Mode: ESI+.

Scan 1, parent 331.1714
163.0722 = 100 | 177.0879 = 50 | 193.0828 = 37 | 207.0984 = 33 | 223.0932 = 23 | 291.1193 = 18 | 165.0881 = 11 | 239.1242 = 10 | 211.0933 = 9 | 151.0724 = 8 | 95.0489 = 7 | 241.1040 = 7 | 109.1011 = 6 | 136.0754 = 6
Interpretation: Tentative composition C12H23N6O5+. This scan alone may not settle the call. Retention time: 3.6 min.
Peak assignments: 241.1040 = C8H13N6O3+; 239.1242 = C9H15N6O2+; 211.0933 = C7H11N6O2+; 177.0879 = C7H9N6+; 165.0881 = C6H9N6+; 163.0722 = C6H7N6+; 136.0754 = C8H10NO+; 109.1011 = C8H13+; 95.0489 = C6H7O+
Structure candidates, most likely first: COCN(COC)c1nc(NC=O)nc(N(COC)COC)n1 as [M+H]+: 6%; COCN(CO)c1nc(N(CO)COC)nc(N(CO)COC)n1 as [M+H-H2O]+: 4%; COCN(CO)c1nc(N(CO)CO)nc(N(COC)COC)n1 as [M+H-H2O]+: 3%; not listed: 87%

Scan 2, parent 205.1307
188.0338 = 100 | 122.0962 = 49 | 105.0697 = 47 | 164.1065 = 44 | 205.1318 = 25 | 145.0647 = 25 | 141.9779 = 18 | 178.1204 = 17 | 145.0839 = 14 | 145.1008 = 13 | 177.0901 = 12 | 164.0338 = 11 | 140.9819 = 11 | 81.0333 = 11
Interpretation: Tentative composition C10H18N2NaO+. This scan alone may not settle the call. Retention time: 3.7 min.

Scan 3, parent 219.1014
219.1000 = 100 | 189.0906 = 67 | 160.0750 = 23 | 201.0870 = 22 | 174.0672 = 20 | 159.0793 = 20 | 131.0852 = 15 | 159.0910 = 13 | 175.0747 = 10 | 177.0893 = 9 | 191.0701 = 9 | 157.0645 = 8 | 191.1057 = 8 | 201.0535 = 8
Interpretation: C13H15O3+; most likely C13H14O3 as [M+H]+. No structure assigned. Retention time: 3.8 min.
Peak assignments: 219.1000 = precursor; 191.1057 = C12H15O2+; 191.0701 = C11H11O3+; 189.0906 = C12H13O2+; 175.0747 = C11H11O2+; 174.0672 = C11H10O2+•; 159.0793 = C11H11O+; 157.0645 = C11H9O+; 131.0852 = C10H11+

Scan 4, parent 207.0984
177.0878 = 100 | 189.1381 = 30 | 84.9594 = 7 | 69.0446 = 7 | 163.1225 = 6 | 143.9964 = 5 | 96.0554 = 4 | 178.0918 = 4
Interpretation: Tentative composition C10H16NaO3+. This scan alone may not settle the call. Retention time: 3.8 min.
Peak assignments: 177.0878 = C9H14NaO2+

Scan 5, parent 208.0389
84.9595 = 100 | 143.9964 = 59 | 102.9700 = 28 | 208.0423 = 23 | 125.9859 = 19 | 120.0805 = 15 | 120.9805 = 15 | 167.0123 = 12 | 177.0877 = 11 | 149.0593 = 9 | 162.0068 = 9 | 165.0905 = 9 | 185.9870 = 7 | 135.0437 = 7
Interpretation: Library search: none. No formula scored well. Retention time: 3.6 min.

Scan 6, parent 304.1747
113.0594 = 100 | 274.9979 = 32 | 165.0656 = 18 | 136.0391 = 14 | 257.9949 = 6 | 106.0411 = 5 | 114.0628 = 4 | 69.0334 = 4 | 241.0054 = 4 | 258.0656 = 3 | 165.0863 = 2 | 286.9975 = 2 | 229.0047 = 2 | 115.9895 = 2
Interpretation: Tentatively C=C(C)C(=O)OCCOCCOCCOC(=O)C(=C)C or a related isomer (C14H22O6, [M+NH4]+). Retention time: 3.8 min.
Peak assignments: 113.0594 = C6H9O2+
Structure candidates for C14H22O6 [M+NH4]+, most likely first: C=C(C)C(=O)OCCOCCOCCOC(=O)C(=C)C: 44%; not listed: 56%

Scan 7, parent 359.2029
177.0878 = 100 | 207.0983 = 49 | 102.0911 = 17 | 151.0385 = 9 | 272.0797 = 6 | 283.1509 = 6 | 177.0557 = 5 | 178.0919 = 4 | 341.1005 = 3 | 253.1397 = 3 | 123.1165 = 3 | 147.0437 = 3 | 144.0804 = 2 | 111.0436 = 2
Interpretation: Tentative composition C14H27N6O5+. Retention time: 3.9 min.
Peak assignments: 283.1509 = C11H19N6O3+; 177.0878 = C7H9N6+; 151.0385 = C8H7O3+; 102.0911 = C5H12NO+
Structure candidates, most likely first: COCN(CO)c1nc(N(COC)COC)nc(N(COC)COC)n1 as [M+H-H2O]+: 30%; C=CN(COC)c1nc(N(CO)CCO)nc(N(COC)COC)n1 as [M+H]+: 3%; not listed: 67%

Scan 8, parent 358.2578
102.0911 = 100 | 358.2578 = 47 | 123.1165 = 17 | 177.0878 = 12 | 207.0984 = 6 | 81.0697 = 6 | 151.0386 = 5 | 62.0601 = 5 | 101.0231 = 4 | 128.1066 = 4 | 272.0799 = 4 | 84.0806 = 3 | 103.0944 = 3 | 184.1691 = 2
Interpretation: Tentative composition C19H36NO5+. Retention time: 3.9 min.
Peak assignments: 358.2578 = precursor; 151.0386 = C8H7O3+; 128.1066 = C7H14NO+; 123.1165 = C9H15+; 102.0911 = C5H12NO+; 101.0231 = C4H5O3+; 81.0697 = C6H9+; 62.0601 = C2H8NO+
Structure candidates for C19H35NO5 [M+H]+, most likely first: CCCCOC(=O)CCC(=O)OC1CC(C)(C)N(CCO)C(C)(C)C1 (in silico): 12%; not listed: 88%

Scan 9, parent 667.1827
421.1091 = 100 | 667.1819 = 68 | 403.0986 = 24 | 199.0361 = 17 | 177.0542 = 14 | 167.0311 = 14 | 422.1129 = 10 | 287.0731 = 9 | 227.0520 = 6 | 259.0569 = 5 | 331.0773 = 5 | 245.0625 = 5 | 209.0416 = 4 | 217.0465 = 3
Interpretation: Tentatively COc1cc(C=CC(=O)OC2C(O)C(CO)OC2(COC(C)=O)OC2OC(COC(C)=O)C(O)C(O)C2OC(C)=O)ccc1O or a related isomer (C28H36O17, [M+Na]+). Class: Carboxylic acids and derivatives. Retention time: 3.6 min.
Peak assignments: 667.1819 = precursor; 421.1091 = C18H22NaO10+; 403.0986 = C18H20NaO9+; 331.0773 = C15H16NaO7+; 287.0731 = C10H16NaO8+; 259.0569 = C12H12NaO5+; 245.0625 = C8H14NaO7+; 227.0520 = C8H12NaO6+; 199.0361 = C10H8NaO3+; 177.0542 = C10H9O3+; 167.0311 = C6H8NaO4+

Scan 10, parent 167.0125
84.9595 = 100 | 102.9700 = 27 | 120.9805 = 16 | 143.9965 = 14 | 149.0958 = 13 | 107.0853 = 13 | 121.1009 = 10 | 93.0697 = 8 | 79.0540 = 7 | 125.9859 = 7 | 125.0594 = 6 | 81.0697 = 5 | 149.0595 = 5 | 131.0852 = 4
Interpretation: Reads as inorganic or metal-containing ion. Retention time: 3.8 min.

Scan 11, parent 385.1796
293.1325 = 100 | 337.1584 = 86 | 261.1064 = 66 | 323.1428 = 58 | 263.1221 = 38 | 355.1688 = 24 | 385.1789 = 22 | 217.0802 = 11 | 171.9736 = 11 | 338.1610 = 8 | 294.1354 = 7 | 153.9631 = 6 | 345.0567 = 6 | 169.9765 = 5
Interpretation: Tentatively COCN(CO)c1nc(N(CO)COC)nc(N(COC)COC)n1 (C13H26N6O6, [M+Na]+). Retention time: 3.6 min.
Peak assignments: 385.1789 = precursor; 355.1688 = C12H24N6NaO5+; 337.1584 = C12H22N6NaO4+; 323.1428 = C11H20N6NaO4+; 293.1325 = C10H18N6NaO3+; 263.1221 = C9H16N6NaO2+; 261.1064 = C8H15N5O5+•; 217.0802 = C6H11N5O4+•
Structure candidates for C13H26N6O6 [M+Na]+, most likely first: COCN(CO)c1nc(N(CO)COC)nc(N(COC)COC)n1: 52%; COCN(COC)c1nc(N(CO)CO)nc(N(COC)COC)n1: 10%; not listed: 38%

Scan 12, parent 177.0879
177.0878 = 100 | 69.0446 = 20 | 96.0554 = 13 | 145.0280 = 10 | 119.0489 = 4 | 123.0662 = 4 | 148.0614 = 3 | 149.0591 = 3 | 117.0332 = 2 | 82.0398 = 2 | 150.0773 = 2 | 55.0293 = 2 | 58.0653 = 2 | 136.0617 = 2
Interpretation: Tentative composition C7H9N6+. Retention time: 3.8 min.
Peak assignments: 177.0878 = precursor; 150.0773 = C6H8N5+; 148.0614 = C6H6N5+; 136.0617 = C5H6N5+; 123.0662 = C5H7N4+; 96.0554 = C4H6N3+; 82.0398 = C3H4N3+; 69.0446 = C3H5N2+; 55.0293 = C2H3N2+

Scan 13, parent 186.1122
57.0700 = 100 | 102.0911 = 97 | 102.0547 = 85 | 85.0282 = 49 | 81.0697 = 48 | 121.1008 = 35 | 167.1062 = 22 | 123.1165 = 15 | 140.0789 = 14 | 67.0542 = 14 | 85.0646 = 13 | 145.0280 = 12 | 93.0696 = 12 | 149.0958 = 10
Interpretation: C9H16NO3+; most likely C9H15NO3 as [M+H]+. No structure assigned. Retention time: 3.6 min.
Peak assignments: 102.0911 = C5H12NO+; 102.0547 = C4H8NO2+; 93.0696 = C7H9+; 85.0646 = C5H9O+; 85.0282 = C4H5O2+; 81.0697 = C6H9+; 67.0542 = C5H7+; 57.0700 = C4H9+
Structure candidates for C9H15NO3 [M+H]+, most likely first: CC(=O)CC(=O)NC(=O)CC(C)C (in silico): 7%; 2-methyl-N-(3-oxobutanoyl)butanamide, CCC(C)C(=O)NC(=O)CC(C)=O: 6%; N-(3-oxobutanoyl)pentanamide, CCCCC(=O)NC(=O)CC(C)=O: 4%; not listed: 83%

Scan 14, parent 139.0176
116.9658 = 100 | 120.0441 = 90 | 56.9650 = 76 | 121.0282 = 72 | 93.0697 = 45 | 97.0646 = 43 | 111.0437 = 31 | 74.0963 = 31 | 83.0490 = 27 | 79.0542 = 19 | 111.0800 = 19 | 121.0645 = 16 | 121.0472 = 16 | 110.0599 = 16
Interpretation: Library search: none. No formula scored well. Retention time: 3.7 min.

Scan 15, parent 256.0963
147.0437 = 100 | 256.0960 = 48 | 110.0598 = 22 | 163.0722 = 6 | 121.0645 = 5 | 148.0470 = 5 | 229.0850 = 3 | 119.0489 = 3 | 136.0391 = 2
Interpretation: Tentatively N-(3-hydroxyphenyl)-3-(4-hydroxyphenyl)prop-2-enamide, O=C(C=Cc1ccc(O)cc1)Nc1cccc(O)c1 or a related isomer (C15H13NO3, [M+H]+). Class: Cinnamic acids and derivatives. Retention time: 3.9 min.
Peak assignments: 256.0960 = precursor; 147.0437 = C9H7O2+; 121.0645 = C8H9O+; 110.0598 = C6H8NO+
Structure candidates for C15H13NO3 [M+H]+, most likely first: N,3-bis(4-hydroxyphenyl)prop-2-enamide, O=C(C=Cc1ccc(O)cc1)Nc1ccc(O)cc1: 18%; N-(3-hydroxyphenyl)-3-(4-hydroxyphenyl)prop-2-enamide, O=C(C=Cc1ccc(O)cc1)Nc1cccc(O)c1: 4%; not listed: 78%

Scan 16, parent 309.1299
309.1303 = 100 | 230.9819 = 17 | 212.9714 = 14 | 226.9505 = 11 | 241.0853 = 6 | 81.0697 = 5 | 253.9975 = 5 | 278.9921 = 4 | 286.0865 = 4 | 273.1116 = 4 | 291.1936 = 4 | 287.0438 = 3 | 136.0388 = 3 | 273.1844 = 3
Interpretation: Tentative composition C14H22NaO6+. This ion alone may not settle the call. Retention time: 3.9 min.

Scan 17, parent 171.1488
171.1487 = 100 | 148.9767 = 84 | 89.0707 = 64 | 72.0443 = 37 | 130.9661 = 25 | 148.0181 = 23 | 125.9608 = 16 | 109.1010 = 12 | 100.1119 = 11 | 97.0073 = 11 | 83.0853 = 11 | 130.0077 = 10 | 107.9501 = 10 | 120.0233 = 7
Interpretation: Tentative composition C9H19N2O+. Retention time: 3.9 min.

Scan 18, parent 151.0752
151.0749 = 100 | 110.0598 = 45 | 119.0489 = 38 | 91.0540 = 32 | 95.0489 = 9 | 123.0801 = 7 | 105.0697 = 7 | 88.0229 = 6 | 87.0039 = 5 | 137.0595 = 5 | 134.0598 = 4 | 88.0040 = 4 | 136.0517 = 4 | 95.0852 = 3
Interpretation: Composition C9H11O2+; not identified further. Retention time: 3.6 min.
Peak assignments: 151.0749 = precursor; 137.0595 = C8H9O2+; 123.0801 = C8H11O+; 119.0489 = C8H7O+; 105.0697 = C8H9+; 95.0852 = C7H11+; 95.0489 = C6H7O+; 91.0540 = C7H7+
Structure candidates, most likely first: 2-Methoxy-4-vinylphenol, C=Cc1ccc(O)c(OC)c1 as [M+H]+: 8%; 4-(1-hydroxyethyl)-2-methoxyphenol, COc1cc(C(C)O)ccc1O as [M+H-H2O]+: 5%; not listed: 87%

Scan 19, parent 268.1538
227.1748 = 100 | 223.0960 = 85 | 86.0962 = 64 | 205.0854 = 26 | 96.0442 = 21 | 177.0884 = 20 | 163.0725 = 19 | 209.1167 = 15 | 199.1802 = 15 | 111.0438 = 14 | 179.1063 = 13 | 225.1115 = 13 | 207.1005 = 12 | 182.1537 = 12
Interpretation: Composition C14H22NO4+; not identified further. Retention time: 3.7 min.
Peak assignments: 225.1115 = C12H17O4+; 223.0960 = C12H15O4+; 209.1167 = C12H17O3+; 207.1005 = C12H15O3+; 205.0854 = C12H13O3+; 182.1537 = C11H20NO+; 179.1063 = C11H15O2+; 111.0438 = C6H7O2+

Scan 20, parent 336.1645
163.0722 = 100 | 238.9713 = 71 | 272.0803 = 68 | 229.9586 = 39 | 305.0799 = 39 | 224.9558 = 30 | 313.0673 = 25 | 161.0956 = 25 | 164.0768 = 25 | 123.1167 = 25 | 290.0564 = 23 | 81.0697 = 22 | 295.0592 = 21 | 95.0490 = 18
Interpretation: Tentative composition C14H26NO8+. This spectrum alone may not be enough to confirm it. Much of the strong signal is not assigned to this ion. Retention time: 3.8 min.

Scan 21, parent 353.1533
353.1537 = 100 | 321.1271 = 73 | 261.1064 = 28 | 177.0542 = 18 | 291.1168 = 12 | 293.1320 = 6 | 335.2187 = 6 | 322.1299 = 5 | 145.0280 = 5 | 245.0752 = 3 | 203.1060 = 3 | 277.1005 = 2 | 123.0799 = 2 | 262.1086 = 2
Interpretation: Tentative composition C12H22N6NaO5+. This ion alone may not settle the call. Retention time: 3.6 min.
Peak assignments: 353.1537 = precursor; 321.1271 = C11H18N6NaO4+; 293.1320 = C10H18N6NaO3+; 291.1168 = C10H16N6NaO3+; 261.1064 = C9H14N6NaO2+

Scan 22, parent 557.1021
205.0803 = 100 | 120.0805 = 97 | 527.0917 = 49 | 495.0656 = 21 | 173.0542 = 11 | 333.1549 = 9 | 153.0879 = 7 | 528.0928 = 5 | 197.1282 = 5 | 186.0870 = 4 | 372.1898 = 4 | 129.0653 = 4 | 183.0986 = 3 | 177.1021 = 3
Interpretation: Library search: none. No formula scored well. Precursor loses CH2O to 527.0917. Fragments with one fitting formula: 120.0805 C8H10N+. Possible markers: 120.0805 (phenylalanine immonium). Retention time: 3.6 min.

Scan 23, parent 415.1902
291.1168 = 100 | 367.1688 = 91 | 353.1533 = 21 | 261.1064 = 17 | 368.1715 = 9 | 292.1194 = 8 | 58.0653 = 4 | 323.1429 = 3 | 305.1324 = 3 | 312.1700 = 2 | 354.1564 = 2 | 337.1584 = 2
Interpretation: Tentatively COCOCN(CO)c1nc(N(CO)COC)nc(N(COC)COC)n1 or a related isomer (C14H28N6O7, [M+Na]+). This ion alone may not settle the call. Retention time: 3.6 min.
Peak assignments: 367.1688 = C13H24N6NaO5+; 353.1533 = C12H22N6NaO5+; 291.1168 = C9H17N5O6+•; 261.1064 = C8H15N5O5+•; 58.0653 = C3H8N+

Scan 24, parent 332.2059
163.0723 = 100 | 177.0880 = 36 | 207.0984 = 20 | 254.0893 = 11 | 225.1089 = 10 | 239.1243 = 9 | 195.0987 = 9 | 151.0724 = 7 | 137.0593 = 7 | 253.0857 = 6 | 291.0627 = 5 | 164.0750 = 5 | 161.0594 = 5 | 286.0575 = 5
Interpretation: Tentative composition C16H30NO6+. This scan alone may not settle the call. Much of the strong signal is not assigned to this ion. Retention time: 3.9 min.

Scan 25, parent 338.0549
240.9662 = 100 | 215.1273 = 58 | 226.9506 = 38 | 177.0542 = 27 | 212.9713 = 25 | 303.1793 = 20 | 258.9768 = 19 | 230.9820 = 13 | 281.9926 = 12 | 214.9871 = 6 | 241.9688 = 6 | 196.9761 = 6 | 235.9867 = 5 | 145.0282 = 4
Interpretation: Reads as inorganic or metal-containing ion. This scan alone may not settle the call. Retention time: 3.9 min.

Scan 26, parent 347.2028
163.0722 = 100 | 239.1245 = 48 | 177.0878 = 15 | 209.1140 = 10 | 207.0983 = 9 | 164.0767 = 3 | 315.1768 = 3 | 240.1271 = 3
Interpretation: Tentatively COCNc1nc(N(COC)COC)nc(N(COC)COC)n1 (C13H26N6O5, [M+H]+). Retention time: 3.8 min.
Peak assignments: 177.0878 = C7H9N6+; 163.0722 = C6H7N6+
Structure candidates for C13H26N6O5 [M+H]+, most likely first: COCNc1nc(N(COC)COC)nc(N(COC)COC)n1: 69%; not listed: 31%

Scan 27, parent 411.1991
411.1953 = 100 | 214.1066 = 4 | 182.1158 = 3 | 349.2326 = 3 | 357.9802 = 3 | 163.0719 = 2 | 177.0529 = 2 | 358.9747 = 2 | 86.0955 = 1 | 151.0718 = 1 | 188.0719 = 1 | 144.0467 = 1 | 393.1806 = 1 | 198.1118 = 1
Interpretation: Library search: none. No formula scored well. Retention time: 3.6 min.

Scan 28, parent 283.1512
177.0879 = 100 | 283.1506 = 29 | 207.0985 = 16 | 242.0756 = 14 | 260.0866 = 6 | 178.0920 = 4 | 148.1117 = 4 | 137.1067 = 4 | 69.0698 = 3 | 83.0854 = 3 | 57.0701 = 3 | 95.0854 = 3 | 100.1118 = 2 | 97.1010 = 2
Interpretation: Tentative composition C13H24NaO5+. May be an in-source fragment. Retention time: 3.8 min.
Peak assignments: 283.1506 = precursor; 207.0985 = C10H16NaO3+; 177.0879 = C9H14NaO2+

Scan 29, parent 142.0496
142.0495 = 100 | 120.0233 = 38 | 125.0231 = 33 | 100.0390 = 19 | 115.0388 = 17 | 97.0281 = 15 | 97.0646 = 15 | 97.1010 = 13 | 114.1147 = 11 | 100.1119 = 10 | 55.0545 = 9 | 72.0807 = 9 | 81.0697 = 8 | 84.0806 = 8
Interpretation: Tentative composition C6H8NO3+. This scan alone may not settle the call. Retention time: 3.8 min.

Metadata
MS platform: Q Exactive
Method: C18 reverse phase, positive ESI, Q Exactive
Run type: blank
Data set: Chemical and Genetic Fungal Diversity
Keywords: LCMS, ALTERNARIA
